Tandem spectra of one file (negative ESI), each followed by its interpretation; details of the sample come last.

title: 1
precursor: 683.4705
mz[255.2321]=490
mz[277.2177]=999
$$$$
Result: Ion C38H68O8P-, likely [M-H]- of C38H69O8P; structure open. Class: Glycerophospholipids. Retention time: 11.3 min. Collision energy 30.
Chance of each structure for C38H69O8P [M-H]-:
CCCCCC=CCC=CCC=CCCCCC(=O)OC(COC(=O)CCCCCCCCCCCCCCC)COP(=O)(O)OC (in silico): 0.10
CCC=CCC=CCC=CCCCCCCCC(=O)OCC(COP(=O)(O)OC)OC(=O)CCCCCCCCCCCCCCC (in silico): 0.07
something else: 0.83

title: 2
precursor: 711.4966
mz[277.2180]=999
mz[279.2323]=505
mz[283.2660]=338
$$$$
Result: Tentatively CCC=CCC=CCC=CCCCCCCCC(=O)OC(COC(=O)CCCCCCCCCCCCCCCCC)COP(=O)(O)OC or a related isomer (C40H73O8P, [M-H]-). Retention time: 10.8 min. Collision energy 30.
Chance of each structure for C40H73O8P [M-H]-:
CCC=CCC=CCC=CCCCCCCCC(=O)OC(COC(=O)CCCCCCCCCCCCCCCCC)COP(=O)(O)OC: 0.50
something else: 0.50

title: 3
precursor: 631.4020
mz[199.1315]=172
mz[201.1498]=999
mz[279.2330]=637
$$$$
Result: Best ion formula, uncertain: C40H55O6-. Retention time: 10.1 min. Collision energy 30.

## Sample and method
Organism or sample type: Ipomoea batatas
Acquired on: Shimadzu LCMS-9030
Study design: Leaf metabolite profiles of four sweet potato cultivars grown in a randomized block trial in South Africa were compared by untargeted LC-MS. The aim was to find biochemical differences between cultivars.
Extract: 80% methanol
Strain: Bellevue
Material: leaves
Method: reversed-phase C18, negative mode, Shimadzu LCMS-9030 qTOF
This injection: number: 4
Project: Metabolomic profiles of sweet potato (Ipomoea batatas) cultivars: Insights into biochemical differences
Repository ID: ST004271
